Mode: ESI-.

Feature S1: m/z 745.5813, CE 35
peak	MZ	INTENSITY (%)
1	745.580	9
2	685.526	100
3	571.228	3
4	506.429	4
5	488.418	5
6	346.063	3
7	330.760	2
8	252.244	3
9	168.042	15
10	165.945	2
Tentative formulas, best first: C41H82N2O7P- 0.11. The spectrum may be mixed. RT 5.5 min.

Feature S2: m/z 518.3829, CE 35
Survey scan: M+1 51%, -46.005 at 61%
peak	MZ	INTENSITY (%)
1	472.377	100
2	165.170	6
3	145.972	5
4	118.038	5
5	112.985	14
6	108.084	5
Ion formula probably C31H52NO5-. Confidence 0.65. RT 5.5 min.
Peak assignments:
m/z 472.377 C30H50NO3-

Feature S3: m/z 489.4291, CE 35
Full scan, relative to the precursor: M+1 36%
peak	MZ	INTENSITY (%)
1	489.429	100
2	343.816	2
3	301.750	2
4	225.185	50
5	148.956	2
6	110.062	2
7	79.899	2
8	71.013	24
Ion formula probably C32H57O3-. Confidence 0.77. RT 4.4 min.
Peak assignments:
m/z 489.429 precursor
m/z 225.185 C14H25O2-
m/z 71.013 C3H3O2-

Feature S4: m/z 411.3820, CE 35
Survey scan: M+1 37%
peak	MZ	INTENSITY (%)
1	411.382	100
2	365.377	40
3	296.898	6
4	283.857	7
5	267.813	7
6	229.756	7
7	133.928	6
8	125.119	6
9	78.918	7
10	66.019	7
Ion formula probably C26H51O3-. A better scan would help confirm this. RT 5.1 min.

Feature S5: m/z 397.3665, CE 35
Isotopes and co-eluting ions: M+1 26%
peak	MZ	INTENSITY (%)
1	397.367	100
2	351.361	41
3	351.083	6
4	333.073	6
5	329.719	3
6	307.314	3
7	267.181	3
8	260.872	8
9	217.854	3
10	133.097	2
Ion formula probably C25H49O3-. Confidence 0.88. RT 4.4 min.
Peak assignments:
m/z 397.367 precursor
m/z 351.361 C24H47O-

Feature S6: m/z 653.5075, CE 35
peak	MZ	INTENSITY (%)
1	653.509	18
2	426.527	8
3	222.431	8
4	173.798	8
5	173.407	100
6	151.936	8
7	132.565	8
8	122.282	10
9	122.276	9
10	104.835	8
The ion is C37H69N2O7-. A better scan would help confirm this. Some main peaks are unassigned, so the spectrum may be mixed. RT 5.2 min.

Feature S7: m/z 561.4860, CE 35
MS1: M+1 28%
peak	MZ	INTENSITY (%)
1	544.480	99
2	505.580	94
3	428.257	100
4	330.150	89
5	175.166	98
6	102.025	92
Ion formula probably C36H65O4-. Another ion of the same compound would help confirm this. Some main peaks are unassigned, so the spectrum may be mixed. RT 4.9 min.

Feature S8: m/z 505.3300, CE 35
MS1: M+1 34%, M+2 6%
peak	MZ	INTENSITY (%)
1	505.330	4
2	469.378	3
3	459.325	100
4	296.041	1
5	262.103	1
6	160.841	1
Ion formula probably C33H45O4-. Confidence 0.54. RT 4.7 min.
Peak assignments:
m/z 505.330 precursor
m/z 459.325 C32H43O2-

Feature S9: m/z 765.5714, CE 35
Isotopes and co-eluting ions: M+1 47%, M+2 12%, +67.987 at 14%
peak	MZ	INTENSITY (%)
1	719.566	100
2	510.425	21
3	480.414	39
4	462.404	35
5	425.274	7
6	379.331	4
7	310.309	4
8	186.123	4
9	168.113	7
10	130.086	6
Ion formula probably C42H77N4O8-. Confidence 0.71. RT 5.4 min.
Peak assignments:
m/z 719.566 C41H75N4O6-
m/z 480.414 C28H54N3O3-
m/z 462.404 C28H52N3O2-
m/z 425.274 C21H37N4O5-
m/z 310.309 C20H40NO-
m/z 186.123 C8H16N3O2-
m/z 168.113 C8H14N3O-
m/z 130.086 C6H12NO2-

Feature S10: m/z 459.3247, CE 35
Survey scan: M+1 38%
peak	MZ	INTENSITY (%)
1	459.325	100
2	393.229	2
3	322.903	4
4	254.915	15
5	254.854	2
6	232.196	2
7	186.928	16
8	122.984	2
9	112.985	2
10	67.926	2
Ion formula probably C32H43O2-. Another ion of the same compound would help confirm this. RT 4.4 min.

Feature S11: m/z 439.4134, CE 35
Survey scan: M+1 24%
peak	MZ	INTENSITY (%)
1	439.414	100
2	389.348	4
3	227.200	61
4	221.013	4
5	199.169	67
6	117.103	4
Tentative formulas, best first: C28H55O3- 0.70. The first would be C28H56O3 as [M-H]-. Under C28H55O3-: fragment formulas: 227.200 C14H27O2-, 199.169 C12H23O2-. RT 4.9 min.

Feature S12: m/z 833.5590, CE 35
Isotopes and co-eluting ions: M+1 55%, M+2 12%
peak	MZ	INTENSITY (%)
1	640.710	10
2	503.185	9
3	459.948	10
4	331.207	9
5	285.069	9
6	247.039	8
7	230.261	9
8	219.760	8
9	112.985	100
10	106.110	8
Ion formula probably C43H78N4NaO10-. Another ion of the same compound would help confirm this. Confidence 0.70. RT 5.4 min.
Peak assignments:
m/z 230.261 C13H32N3-
m/z 112.985 C2H2NaO4-

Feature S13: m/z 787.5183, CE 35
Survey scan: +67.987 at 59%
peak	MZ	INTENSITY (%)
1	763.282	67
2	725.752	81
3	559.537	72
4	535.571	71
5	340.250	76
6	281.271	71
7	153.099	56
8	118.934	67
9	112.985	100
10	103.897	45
Ion formula probably C39H77N2NaO10P-. Another ion of the same compound would help confirm this. Confidence 0.65. RT 5.3 min.
Peak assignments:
m/z 153.099 C6H14N2NaO-
m/z 112.985 C2H2NaO4-

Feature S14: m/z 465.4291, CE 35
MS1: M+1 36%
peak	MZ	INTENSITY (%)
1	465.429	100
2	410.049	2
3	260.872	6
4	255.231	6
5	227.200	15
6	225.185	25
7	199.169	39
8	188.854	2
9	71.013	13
C30H57O3-; most likely C30H58O3 as [M-H]-. No structure assigned. Confidence 0.86. RT 5.2 min.
Peak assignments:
m/z 465.429 precursor
m/z 255.231 C16H31O2-
m/z 227.200 C14H27O2-
m/z 225.185 C14H25O2-
m/z 199.169 C12H23O2-
m/z 71.013 C3H3O2-
Structure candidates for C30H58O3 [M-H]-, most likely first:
[(Z,12R)-12-hydroxyoctadec-9-enyl] dodecanoate, CCCCCCCCCCCC(=O)OCCCCCCCCC=CCC(O)CCCCCC, p=12%
16-hydroxyhexadecyl (Z)-tetradec-9-enoate, CCCCC=CCCCCCCCC(=O)OCCCCCCCCCCCCCCCCO, p=4%
CCCCCCCCCCCCCCCC(O)C(C=O)C(=O)CCCCCCCCCCC (in silico), p=3%
none of these, p=81%

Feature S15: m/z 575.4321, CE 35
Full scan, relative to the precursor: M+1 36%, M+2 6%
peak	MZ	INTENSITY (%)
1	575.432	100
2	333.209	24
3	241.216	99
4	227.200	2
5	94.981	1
Ion formula probably C35H59O6-. A better scan would help confirm this. Confidence 0.88. RT 4.6 min.
Peak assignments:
m/z 575.432 precursor
m/z 333.209 C20H29O4-
m/z 241.216 C15H29O2-

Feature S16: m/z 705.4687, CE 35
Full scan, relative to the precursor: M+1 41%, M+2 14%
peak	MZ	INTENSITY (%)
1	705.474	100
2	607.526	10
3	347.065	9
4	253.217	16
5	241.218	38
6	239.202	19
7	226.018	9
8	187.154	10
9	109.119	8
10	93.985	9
Ion formula probably C37H70O10P-. Confidence 0.57. RT 4.5 min.
Peak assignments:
m/z 705.474 precursor
m/z 253.217 C16H29O2-
m/z 241.218 C15H29O2-
m/z 239.202 C15H27O2-

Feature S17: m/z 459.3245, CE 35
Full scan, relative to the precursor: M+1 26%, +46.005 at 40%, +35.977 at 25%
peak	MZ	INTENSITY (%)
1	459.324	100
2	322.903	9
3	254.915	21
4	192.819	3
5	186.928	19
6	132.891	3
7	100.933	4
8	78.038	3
Ion formula probably C32H43O2-. Another ion of the same compound would help confirm this. RT 5.3 min.

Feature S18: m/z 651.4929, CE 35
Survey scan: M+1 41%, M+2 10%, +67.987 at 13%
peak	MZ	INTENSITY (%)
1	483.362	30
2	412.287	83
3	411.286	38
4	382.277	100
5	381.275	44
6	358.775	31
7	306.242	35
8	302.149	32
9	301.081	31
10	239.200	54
[M-H]- of C37H68N2O7; a weak lead is CC(C)CCCCCCCC=CCCC(=O)OC(CCCCCCCCCCCC(C)C)CC(=O)NCC(=O)NC(CO)C(=O)O or something close to it. Class: Carboxylic acids and derivatives. A better scan would help confirm this. Confidence 0.52. RT 4.4 min.
Peak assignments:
m/z 411.286 C22H39N2O5-
m/z 382.277 C18H40NO7-
m/z 381.275 C21H37N2O4-
m/z 306.242 C19H32NO2-
m/z 239.200 C15H27O2-
Structure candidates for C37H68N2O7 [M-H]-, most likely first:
CC(C)CCCCCCCC=CCCC(=O)OC(CCCCCCCCCCCC(C)C)CC(=O)NCC(=O)NC(CO)C(=O)O, p=33%
CCCCCC=CCCCCCCCC(=O)OC(CCCCCCCC)CCCCCCCC(=O)NCC(=O)NC(CO)C(=O)O, p=17%
none of these, p=50%

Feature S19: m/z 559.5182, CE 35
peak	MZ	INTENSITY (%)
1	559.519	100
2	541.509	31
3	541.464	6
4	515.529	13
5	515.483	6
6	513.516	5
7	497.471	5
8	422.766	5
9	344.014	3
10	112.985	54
Reads as inorganic or metal-containing ion. Confidence 0.80. The spectrum may be mixed. RT 4.6 min.

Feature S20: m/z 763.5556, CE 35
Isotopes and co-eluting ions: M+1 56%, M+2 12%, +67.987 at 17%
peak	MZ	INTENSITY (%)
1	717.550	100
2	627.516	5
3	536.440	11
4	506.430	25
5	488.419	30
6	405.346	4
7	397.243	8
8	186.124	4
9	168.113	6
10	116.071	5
Ion formula probably C40H80N2O9P-. A better scan would help confirm this. Confidence 0.76. RT 4.9 min.
Peak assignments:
m/z 717.550 C39H78N2O7P-
m/z 536.440 C29H63NO5P-
m/z 506.430 C28H61NO4P-
m/z 488.419 C28H59NO3P-
m/z 116.071 C5H10NO2-

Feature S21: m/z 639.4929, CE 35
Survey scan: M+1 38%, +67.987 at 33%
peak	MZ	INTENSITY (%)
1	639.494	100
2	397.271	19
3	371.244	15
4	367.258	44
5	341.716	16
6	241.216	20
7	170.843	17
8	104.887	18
Ion formula probably C36H67N2O7-. Confidence 0.57. RT 4.6 min.
Peak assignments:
m/z 639.494 precursor
m/z 397.271 C21H37N2O5-
m/z 371.244 C20H35O6-
m/z 367.258 C20H35N2O4-
m/z 241.216 C15H29O2-
Structure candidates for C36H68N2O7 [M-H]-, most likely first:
CC(C)CCCCCCCCCCCC(=O)OC(CCCCCCCCCCC(C)C)CC(=O)NCC(=O)NC(CO)C(=O)O, p=39%
NAGlySer 15:0/16:0, CCCCCCCCCCCCCCC(=O)OC(CCCCCCCC)CCCCCCC(=O)NCC(=O)NC(CO)C(=O)O, p=8%
Topostin D (D640), CCCCCCCCCCCCCC(CC(=O)NCC(=O)NC(CO)C(=O)O)OC(=O)CCCCCCCCCCCC(C)C, p=5%
none of these, p=48%

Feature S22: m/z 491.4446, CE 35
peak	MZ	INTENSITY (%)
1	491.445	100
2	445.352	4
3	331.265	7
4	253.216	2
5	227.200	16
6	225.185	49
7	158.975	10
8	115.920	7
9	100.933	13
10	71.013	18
Ion formula probably C32H59O3-. Confidence 0.64. The spectrum may be mixed. RT 5.2 min.
Peak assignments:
m/z 491.445 precursor
m/z 253.216 C16H29O2-
m/z 227.200 C14H27O2-
m/z 225.185 C14H25O2-
m/z 71.013 C3H3O2-
Structure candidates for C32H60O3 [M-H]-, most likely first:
CCCCC=CCCCCCCCC(=O)OCCCCCCCCC=CCC(O)CCCCCC (in silico), p=10%
14-hydroxytetradecyl (9Z,12Z)-octadeca-9,12-dienoate, CCCCCC=CCC=CCCCCCCCC(=O)OCCCCCCCCCCCCCCO, p=8%
[(Z)-tetradec-9-enoyl] octadecanoate, CCCCC=CCCCCCCCC(=O)OC(=O)CCCCCCCCCCCCCCCCC, p=5%
none of these, p=77%

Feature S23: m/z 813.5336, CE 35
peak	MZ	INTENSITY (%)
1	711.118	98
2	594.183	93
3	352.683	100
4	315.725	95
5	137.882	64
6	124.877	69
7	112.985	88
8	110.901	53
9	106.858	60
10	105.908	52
Ion formula probably C41H79N2NaO10P-. Another ion of the same compound would help confirm this. Some main peaks are unassigned, so the spectrum may be mixed. RT 5.4 min.

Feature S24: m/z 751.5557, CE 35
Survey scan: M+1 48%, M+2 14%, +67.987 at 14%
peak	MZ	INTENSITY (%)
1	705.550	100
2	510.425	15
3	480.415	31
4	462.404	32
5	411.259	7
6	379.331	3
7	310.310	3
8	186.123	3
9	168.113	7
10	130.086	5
Ion formula probably C41H75N4O8-. Confidence 0.55. RT 5.2 min.
Peak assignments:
m/z 705.550 C40H73N4O6-
m/z 462.404 C28H52N3O2-
m/z 411.259 C20H35N4O5-
m/z 168.113 C8H14N3O-
m/z 130.086 C6H12NO2-

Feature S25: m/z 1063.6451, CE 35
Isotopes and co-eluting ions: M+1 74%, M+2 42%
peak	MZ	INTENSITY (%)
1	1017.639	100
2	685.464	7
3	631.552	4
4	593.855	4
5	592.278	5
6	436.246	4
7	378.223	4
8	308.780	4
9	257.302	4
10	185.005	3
Ion formula probably C58H96O15P-. Confidence 0.55. RT 5.0 min.
Peak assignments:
m/z 1017.639 C57H94O13P-

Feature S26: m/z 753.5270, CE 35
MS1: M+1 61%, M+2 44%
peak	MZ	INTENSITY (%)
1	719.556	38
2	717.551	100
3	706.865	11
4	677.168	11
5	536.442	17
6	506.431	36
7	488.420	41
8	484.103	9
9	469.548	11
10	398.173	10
Precursor loses HCl to 717.551. RT 4.9 min.

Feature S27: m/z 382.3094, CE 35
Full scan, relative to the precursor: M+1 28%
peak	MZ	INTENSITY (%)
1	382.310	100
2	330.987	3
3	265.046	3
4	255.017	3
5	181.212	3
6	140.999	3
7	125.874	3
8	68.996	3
Ion formula probably C26H40NO-. A better scan would help confirm this. RT 4.7 min.

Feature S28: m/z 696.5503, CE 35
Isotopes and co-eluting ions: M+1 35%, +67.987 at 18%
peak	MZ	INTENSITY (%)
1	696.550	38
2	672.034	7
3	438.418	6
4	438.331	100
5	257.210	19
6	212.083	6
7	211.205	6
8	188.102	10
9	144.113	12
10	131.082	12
Ion formula probably C39H74N3O7-. Confidence 0.69. RT 5.4 min.
Peak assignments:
m/z 696.550 precursor
m/z 438.331 C24H44N3O4-
m/z 257.210 C15H29O3-
m/z 211.205 C14H27O-
m/z 188.102 C7H14N3O3-
m/z 144.113 C6H14N3O-
m/z 131.082 C5H11N2O2-
Structure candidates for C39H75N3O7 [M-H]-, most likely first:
CC(C)CCCCCCCCCCCC(CC(=O)NCC(=O)NC(CCCN)C(=O)O)OC(=O)C(O)CCCCCCCCCCC(C)C, p=8%
CC(C)CCCCCCCCCCCC(CC(=O)NCC(=O)NC(CCCN)C(=O)O)OC(=O)CC(O)CCCCCCCCCC(C)C (in silico), p=4%
none of these, p=88%

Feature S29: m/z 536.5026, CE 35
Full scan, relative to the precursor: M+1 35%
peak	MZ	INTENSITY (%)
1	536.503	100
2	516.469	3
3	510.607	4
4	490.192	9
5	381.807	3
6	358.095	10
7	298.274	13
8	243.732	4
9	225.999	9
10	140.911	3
C34H66NO3-; most likely C34H67NO3 as [M-H]-. No structure assigned. RT 4.6 min.

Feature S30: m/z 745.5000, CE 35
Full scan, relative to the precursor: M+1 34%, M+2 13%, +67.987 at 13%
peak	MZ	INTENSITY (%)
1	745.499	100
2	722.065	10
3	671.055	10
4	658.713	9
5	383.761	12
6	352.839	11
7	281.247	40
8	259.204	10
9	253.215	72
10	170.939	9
C40H74O10P-; most likely C40H75O10P as [M-H]-. No structure assigned. Confidence 0.84. RT 5.0 min.
Peak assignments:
m/z 745.499 precursor
m/z 281.247 C18H33O2-
m/z 259.204 C18H27O-
m/z 253.215 C16H29O2-

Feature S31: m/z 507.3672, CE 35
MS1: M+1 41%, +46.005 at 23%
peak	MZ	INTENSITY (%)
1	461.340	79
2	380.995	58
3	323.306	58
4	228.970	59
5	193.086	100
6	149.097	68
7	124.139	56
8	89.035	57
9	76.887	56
The ion is C30H51O6-. A better scan would help confirm this. Some main peaks are unassigned, so the spectrum may be mixed. RT 4.4 min.

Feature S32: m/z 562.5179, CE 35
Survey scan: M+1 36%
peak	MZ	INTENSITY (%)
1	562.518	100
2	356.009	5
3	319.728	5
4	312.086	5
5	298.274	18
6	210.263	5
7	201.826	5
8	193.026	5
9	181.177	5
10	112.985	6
Ion formula probably C36H68NO3-. A better scan would help confirm this. RT 4.6 min.

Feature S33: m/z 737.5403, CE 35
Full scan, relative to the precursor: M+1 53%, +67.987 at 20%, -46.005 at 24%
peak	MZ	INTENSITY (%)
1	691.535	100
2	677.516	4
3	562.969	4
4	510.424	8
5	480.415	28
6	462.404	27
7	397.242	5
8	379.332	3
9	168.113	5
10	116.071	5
Ion formula probably C40H73N4O8-. Confidence 0.81. RT 4.9 min.
Peak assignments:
m/z 691.535 C39H71N4O6-
m/z 510.424 C29H56N3O4-
m/z 462.404 C28H52N3O2-
m/z 168.113 C8H14N3O-
m/z 116.071 C5H10NO2-

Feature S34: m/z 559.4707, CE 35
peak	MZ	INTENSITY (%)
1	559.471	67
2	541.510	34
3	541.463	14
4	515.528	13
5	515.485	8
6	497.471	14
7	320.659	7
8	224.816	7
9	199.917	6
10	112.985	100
The ion is C36H63O4-. A better scan would help confirm this. The spectrum may be mixed. RT 4.7 min.

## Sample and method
Sample origin: Homo sapiens
Instrument: Obitrap ID-X Tribrid
Sample: time: 219 days post-mortem; method: HILIC, negative ESI, metabolomics; clinical group: deceased body donor; decomposition stage: Skeletonised; material: tibial bone
Title: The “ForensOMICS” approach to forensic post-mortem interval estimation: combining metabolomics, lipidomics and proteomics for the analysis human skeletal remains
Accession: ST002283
